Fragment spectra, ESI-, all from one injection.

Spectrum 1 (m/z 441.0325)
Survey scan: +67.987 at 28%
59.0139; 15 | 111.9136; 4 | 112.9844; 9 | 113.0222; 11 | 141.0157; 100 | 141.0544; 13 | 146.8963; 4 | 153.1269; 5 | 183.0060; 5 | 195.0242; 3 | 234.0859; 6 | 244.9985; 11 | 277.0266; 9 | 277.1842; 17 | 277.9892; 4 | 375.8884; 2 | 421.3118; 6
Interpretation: Reads as magnesium adduct ion (MgC16H16NO10Cl-). It comes off at 14.8 min. Energy setting: 20.

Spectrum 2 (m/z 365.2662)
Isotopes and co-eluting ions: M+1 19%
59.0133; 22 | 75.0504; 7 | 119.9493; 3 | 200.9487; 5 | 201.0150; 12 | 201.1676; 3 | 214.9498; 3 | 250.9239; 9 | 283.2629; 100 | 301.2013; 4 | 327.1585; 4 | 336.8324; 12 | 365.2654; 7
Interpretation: Small ions: 59.0133 C2H3O2-. It comes off at 14.7 min. Energy setting: 20.

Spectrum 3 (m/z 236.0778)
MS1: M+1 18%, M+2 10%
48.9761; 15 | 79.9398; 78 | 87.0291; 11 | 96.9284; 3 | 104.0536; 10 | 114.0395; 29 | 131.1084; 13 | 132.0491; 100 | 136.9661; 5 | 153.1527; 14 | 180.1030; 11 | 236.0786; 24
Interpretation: Candidate ion formulas, none certain: C9H18NO2S2- 0.57. Top candidate: [M-H]- of C9H19NO2S2. It comes off at 14.8 min. Energy setting: 20.

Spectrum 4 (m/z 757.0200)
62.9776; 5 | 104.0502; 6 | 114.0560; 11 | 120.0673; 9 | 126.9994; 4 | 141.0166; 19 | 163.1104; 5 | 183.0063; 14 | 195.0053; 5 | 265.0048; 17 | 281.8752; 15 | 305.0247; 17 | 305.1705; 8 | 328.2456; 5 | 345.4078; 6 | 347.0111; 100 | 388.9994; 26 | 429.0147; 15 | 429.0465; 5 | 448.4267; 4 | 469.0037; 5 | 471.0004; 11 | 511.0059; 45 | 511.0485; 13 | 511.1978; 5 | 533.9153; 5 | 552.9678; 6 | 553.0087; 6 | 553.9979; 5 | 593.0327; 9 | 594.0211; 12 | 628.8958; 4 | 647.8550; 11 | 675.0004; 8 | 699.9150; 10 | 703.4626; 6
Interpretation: Small ions: 114.0560 C5H8NO2-, 104.0502 C7H6N-. It comes off at 14.6 min. Energy setting: 20.

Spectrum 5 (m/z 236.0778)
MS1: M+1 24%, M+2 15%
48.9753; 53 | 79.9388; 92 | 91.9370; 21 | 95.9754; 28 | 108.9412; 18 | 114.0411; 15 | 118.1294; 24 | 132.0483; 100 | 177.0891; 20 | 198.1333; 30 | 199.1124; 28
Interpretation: Candidate ion formulas, none certain: C9H18NO2S2- 0.56. Top candidate: [M-H]- of C9H19NO2S2. Assuming C9H18NO2S2-: assigned ions: 132.0483 C5H10NOS-, 108.9412 CHO2S2-, 48.9753 HOS-. It comes off at 14.9 min. Energy setting: 20.

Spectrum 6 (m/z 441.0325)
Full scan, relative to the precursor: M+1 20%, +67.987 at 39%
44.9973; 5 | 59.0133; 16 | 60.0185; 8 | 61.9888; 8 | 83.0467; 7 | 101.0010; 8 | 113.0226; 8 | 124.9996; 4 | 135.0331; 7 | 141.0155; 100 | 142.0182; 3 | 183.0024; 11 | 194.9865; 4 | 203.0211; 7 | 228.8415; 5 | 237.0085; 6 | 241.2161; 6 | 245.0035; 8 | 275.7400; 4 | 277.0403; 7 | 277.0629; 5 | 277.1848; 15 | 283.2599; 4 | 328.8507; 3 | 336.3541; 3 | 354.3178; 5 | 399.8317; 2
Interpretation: Reads as magnesium adduct ion (MgC16H16NO10Cl-). It comes off at 14.9 min. Energy setting: 20.

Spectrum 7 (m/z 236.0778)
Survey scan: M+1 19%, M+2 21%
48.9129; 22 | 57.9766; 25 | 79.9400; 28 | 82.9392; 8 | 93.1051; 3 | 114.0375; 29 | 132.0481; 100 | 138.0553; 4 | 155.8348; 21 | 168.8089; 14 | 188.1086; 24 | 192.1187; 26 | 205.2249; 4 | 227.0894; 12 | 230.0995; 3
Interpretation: Candidate ion formulas, none certain: C9H18NO2S2- 0.27. It comes off at 14.7 min. Energy setting: 20.

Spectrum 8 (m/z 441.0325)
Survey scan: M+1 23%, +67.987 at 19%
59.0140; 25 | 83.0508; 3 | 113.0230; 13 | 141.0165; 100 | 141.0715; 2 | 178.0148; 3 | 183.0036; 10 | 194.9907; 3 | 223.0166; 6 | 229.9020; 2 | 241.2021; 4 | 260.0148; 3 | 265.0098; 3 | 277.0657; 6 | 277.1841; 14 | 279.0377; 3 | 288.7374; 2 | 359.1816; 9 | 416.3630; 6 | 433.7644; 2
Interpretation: Reads as magnesium adduct ion (MgC16H16NO10Cl-). It comes off at 14.7 min. Energy setting: 20.

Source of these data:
Organism listed for the study: Mesocricetus auratus
MS platform: Agilent 6545 QTOF
Preparation in this study: Right brain hemisphere snap-frozen, lipids extracted at CEMBIO; reversed-phase UHPLC (Poroshell 120 EC-C18) with Agilent 6545 QTOF-MS, positive and negative ESI, iterative MS/MS.
Study design: Untargeted lipidomics of Syrian hamster brain across hibernation stages: torpor, arousal and euthermic control. The study uses iterative MS/MS to annotate brain lipids and re-identify a methylated lysophosphatidic acid that increases in torpor.
Sample: material: Brain; chromatography: Reversed phase; Agilent InfinityLab Poroshell 120 EC-C18 (100 x 3mm,2.7um)
Data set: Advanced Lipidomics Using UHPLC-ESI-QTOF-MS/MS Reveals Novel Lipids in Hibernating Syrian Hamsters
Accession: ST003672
